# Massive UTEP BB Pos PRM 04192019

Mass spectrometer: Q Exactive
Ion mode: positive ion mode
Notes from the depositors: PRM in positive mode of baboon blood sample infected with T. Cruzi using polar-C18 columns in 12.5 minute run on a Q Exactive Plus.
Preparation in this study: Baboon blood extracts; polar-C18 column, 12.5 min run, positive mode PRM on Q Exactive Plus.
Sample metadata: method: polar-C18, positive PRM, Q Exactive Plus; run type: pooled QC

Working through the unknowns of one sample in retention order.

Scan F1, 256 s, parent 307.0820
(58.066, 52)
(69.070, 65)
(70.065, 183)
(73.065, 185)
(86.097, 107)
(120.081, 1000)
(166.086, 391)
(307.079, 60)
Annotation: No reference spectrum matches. Formula: undetermined. Low-mass fragments fit 86.097 C5H12N+, 70.065 C4H8N+, 69.070 C5H9+, 58.066 C3H8N+.

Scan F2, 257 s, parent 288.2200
(57.071, 45) (C4H9+)
(60.081, 80) (C3H10N+)
(85.029, 1000) (C4H5O2+)
(89.060, 24)
(93.070, 25)
(113.060, 84) (C6H9O2+)
(114.063, 42)
(121.065, 60) (C8H9O+)
(127.112, 21)
(229.081, 41)
(229.143, 86) (C12H21O4+ loss of C3H9N)
(237.107, 49)
(247.092, 60)
(265.102, 157)
(271.155, 38)
(288.217, 406) (C15H30NO4+ precursor)
Annotation: Tentative composition C15H30NO4+.

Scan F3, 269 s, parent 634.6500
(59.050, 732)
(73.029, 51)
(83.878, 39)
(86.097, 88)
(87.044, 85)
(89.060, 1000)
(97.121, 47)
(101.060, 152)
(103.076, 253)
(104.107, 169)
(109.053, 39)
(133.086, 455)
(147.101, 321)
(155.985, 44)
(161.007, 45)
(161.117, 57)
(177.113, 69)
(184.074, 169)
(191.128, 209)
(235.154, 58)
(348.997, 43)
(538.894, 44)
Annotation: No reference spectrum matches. Formula: undetermined. Low-mass fragments fit 104.107 C5H14NO+, 89.060 C4H9O2+, 87.044 C4H7O2+, 86.097 C5H12N+, 73.029 C3H5O2+, 59.050 C3H7O+.

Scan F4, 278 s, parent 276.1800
(56.966, 57)
(57.071, 68) (C4H9+)
(58.961, 52)
(66.080, 51)
(70.037, 104)
(71.086, 64) (C5H11+)
(79.055, 54) (C6H7+)
(84.960, 45)
(99.988, 59)
(118.065, 228) (C8H8N+)
(119.073, 244)
(169.209, 49)
(176.143, 1000) (C12H18N+)
(180.887, 48)
(199.133, 59) (C11H19O3+ loss of C2H7NO2)
(229.929, 67)
Annotation: Tentative composition C13H26NO5+. A better scan would help confirm this.

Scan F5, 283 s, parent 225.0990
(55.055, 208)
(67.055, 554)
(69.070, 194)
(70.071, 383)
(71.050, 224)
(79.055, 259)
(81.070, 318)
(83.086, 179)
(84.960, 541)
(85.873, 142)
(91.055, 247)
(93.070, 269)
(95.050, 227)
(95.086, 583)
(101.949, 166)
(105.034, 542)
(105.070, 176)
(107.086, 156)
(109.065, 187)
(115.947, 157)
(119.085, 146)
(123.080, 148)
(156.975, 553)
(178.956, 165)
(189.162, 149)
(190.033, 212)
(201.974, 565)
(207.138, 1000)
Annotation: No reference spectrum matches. Formula: undetermined. Low-mass fragments fit 107.086 C8H11+, 105.070 C8H9+, 95.086 C7H11+, 93.070 C7H9+, 91.055 C7H7+, 83.086 C6H11+, 81.070 C6H9+, 79.055 C6H7+, 69.070 C5H9+, 67.055 C5H7+, 55.055 C4H7+.

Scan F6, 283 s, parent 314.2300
(60.081, 68) (C3H10N+)
(67.055, 26)
(69.071, 27)
(81.070, 21)
(85.029, 1000) (C4H5O2+)
(91.055, 72) (C7H7+)
(92.058, 23)
(95.086, 28)
(97.065, 24)
(116.985, 33)
(131.000, 104)
(153.021, 21)
(158.995, 23)
(174.988, 29)
(185.010, 69)
(189.005, 79)
(199.027, 26)
(247.091, 22)
(255.159, 35)
(255.226, 20)
(268.095, 21)
(273.063, 161)
(273.098, 69)
(274.050, 27)
(291.074, 210)
(297.066, 21)
(309.082, 41)
(314.232, 496) (C17H32NO4+ precursor)
Annotation: Tentative composition C17H32NO4+. A better scan would help confirm this.

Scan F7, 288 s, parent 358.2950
(55.055, 76) (C4H7+)
(55.935, 168)
(56.965, 74)
(60.081, 133) (C3H10N+)
(67.055, 338) (C5H7+)
(69.071, 110) (C5H9+)
(72.938, 103)
(81.070, 726) (C6H9+)
(85.029, 151) (C4H5O2+)
(86.097, 79) (C5H12N+)
(90.948, 125)
(95.086, 1000) (C7H11+)
(137.133, 339) (C10H17+)
(155.143, 279) (C10H19O+)
(156.994, 74)
(167.985, 83)
(229.053, 142)
(238.065, 145)
(284.069, 312)
(285.078, 192)
(303.089, 336)
(328.097, 419)
(340.210, 324)
Annotation: Tentative composition C20H40NO4+.

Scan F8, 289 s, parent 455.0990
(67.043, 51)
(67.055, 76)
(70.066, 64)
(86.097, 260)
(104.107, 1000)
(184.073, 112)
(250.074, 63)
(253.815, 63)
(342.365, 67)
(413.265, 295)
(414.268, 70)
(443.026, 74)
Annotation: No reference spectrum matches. Formula: undetermined. Low-mass fragments fit 104.107 C5H14NO+, 86.097 C5H12N+, 70.066 C4H8N+, 67.055 C5H7+.

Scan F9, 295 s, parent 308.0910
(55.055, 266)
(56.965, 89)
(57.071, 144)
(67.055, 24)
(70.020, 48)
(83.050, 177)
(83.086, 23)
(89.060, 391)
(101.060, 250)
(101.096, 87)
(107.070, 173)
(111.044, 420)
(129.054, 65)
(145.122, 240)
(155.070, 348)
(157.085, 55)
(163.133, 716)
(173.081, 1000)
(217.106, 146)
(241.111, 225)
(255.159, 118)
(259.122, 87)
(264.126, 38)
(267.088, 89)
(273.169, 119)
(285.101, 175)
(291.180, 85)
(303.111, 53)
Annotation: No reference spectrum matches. Formula candidates: C10H18N3O6S+, score 0.14. Low-mass fragments fit 107.070 C4H11O3+, 89.060 C4H9O2+, 57.071 C4H9+, 55.055 C4H7+.

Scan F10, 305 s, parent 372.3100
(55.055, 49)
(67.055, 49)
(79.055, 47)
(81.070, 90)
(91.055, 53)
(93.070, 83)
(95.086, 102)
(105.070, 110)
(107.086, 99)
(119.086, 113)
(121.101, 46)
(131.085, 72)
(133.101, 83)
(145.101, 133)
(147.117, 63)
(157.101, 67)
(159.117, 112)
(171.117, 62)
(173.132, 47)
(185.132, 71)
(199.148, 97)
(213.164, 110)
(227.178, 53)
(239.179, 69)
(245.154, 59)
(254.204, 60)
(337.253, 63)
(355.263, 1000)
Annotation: The ion is C21H42NO4+. A better scan would help confirm this. Much of the strong signal is not assigned to this ion.

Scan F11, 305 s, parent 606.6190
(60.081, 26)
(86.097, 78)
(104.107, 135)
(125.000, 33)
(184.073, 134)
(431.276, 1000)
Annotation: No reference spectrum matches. Formula: undetermined. Low-mass fragments fit 104.107 C5H14NO+, 86.097 C5H12N+.

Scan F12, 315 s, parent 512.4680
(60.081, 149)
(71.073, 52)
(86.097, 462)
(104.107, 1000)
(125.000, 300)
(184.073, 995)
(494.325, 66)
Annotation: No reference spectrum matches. Formula: undetermined. Low-mass fragments fit 104.107 C5H14NO+, 86.097 C5H12N+, 60.081 C3H10N+.

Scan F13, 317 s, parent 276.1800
(56.966, 464)
(57.071, 954) (C4H9+)
(58.961, 512)
(59.982, 376)
(67.055, 467) (C5H7+)
(71.086, 529) (C5H11+)
(79.055, 536) (C6H7+)
(88.076, 817)
(89.060, 1000) (C4H9O2+)
(151.096, 751) (C6H15O4+)
(152.148, 461)
(163.807, 418)
Annotation: Tentative composition C13H26NO5+. A better scan would help confirm this.

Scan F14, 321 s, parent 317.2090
(55.055, 71) (C4H7+)
(67.055, 42) (C5H7+)
(69.070, 79) (C5H9+)
(71.086, 42) (C5H11+)
(79.055, 60) (C6H7+)
(84.960, 77)
(91.054, 34) (C7H7+)
(93.070, 42) (C7H9+)
(107.086, 44) (C8H11+)
(123.117, 41) (C9H15+)
(131.086, 41) (C10H11+)
(137.046, 195)
(144.949, 34)
(149.096, 68) (C10H13O+)
(159.080, 42) (C11H11O+)
(187.149, 40) (C14H19+)
(197.133, 68) (C15H17+)
(215.144, 183) (C15H19O+)
(253.195, 62) (C19H25+ loss of CH2O2 + H2O)
(271.204, 223) (C19H27O+ loss of CH2O2)
(299.200, 88) (C20H27O2+ loss of H2O)
(317.211, 1000) (C20H29O3+ precursor)
Annotation: Likely formula C20H28O3 ([M+H]+, ion C20H29O3+). A better scan would help confirm this.

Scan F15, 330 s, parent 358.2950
(55.055, 340) (C4H7+)
(67.055, 548) (C5H7+)
(79.055, 268) (C6H7+)
(81.070, 873) (C6H9+)
(83.086, 381) (C6H11+)
(93.070, 596) (C7H9+)
(95.086, 1000) (C7H11+)
(96.089, 314)
(105.070, 487) (C8H9+)
(107.086, 567) (C8H11+)
(108.089, 284)
(109.101, 541) (C8H13+)
(119.086, 511) (C9H11+)
(120.089, 280)
(121.101, 448) (C9H13+)
(122.105, 285)
(133.101, 457) (C10H13+)
(134.105, 321)
(135.117, 492) (C10H15+)
(136.120, 303)
(147.117, 474) (C11H15+)
(148.120, 327)
(161.132, 332) (C12H17+)
(162.137, 366)
(202.167, 462)
(216.183, 327)
(248.172, 303)
(276.204, 324)
Annotation: Tentative composition C20H40NO4+. A better scan would help confirm this.

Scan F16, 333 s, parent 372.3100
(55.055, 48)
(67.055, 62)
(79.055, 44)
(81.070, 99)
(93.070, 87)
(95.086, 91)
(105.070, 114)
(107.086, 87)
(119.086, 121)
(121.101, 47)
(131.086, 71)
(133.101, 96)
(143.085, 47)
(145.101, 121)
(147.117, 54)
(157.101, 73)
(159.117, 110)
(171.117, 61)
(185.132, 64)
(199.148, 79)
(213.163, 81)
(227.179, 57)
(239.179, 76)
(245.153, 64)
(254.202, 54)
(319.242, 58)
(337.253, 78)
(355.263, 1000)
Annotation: Tentative composition C21H42NO4+. A better scan would help confirm this. Much of the strong signal is not assigned to this ion.

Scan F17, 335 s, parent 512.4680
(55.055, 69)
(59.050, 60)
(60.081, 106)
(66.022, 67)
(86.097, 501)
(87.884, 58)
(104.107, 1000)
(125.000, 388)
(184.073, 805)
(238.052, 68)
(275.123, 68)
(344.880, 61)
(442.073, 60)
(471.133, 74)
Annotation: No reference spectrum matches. Formula: undetermined. Low-mass fragments fit 104.107 C5H14NO+, 86.097 C5H12N+, 60.081 C3H10N+, 59.050 C3H7O+, 55.055 C4H7+.

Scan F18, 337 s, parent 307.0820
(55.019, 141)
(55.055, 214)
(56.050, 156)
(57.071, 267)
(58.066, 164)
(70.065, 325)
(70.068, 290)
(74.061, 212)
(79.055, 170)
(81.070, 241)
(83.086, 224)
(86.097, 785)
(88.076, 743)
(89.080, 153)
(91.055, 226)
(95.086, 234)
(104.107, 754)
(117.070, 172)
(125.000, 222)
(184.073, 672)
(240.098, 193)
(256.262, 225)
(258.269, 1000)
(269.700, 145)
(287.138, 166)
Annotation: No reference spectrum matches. Formula: undetermined. Low-mass fragments fit 117.070 C9H9+, 104.107 C5H14NO+, 95.086 C7H11+, 91.055 C7H7+, 88.076 C4H10NO+, 86.097 C5H12N+, 83.086 C6H11+, 81.070 C6H9+, 79.055 C6H7+, 74.061 C3H8NO+, 70.065 C4H8N+, 58.066 C3H8N+, 57.071 C4H9+, 56.050 C3H6N+, 55.055 C4H7+, 55.019 C3H3O+.

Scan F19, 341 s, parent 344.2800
(55.055, 65) (C4H7+)
(67.055, 246) (C5H7+)
(69.071, 62) (C5H9+)
(79.055, 234) (C6H7+)
(81.070, 288) (C6H9+)
(91.055, 131) (C7H7+)
(93.070, 304) (C7H9+)
(95.086, 217) (C7H11+)
(105.070, 97) (C8H9+)
(107.086, 199) (C8H11+)
(109.101, 96) (C8H13+)
(117.070, 59) (C9H9+)
(119.086, 92) (C9H11+)
(121.101, 345) (C9H13+)
(131.086, 109) (C10H11+)
(133.101, 117) (C10H13+)
(135.117, 205) (C10H15+)
(145.101, 81) (C11H13+)
(147.116, 83) (C11H15+)
(163.112, 64) (C11H15O+)
(175.112, 76) (C12H15O+)
(227.179, 86) (C17H23+)
(245.190, 88) (C17H25O+ loss of C2H13NO3)
(255.174, 124)
(263.200, 296) (C17H27O2+ loss of C2H11NO2)
(273.185, 540)
(291.195, 1000)
(309.206, 599)
Annotation: The ion is C19H38NO4+. A better scan would help confirm this.
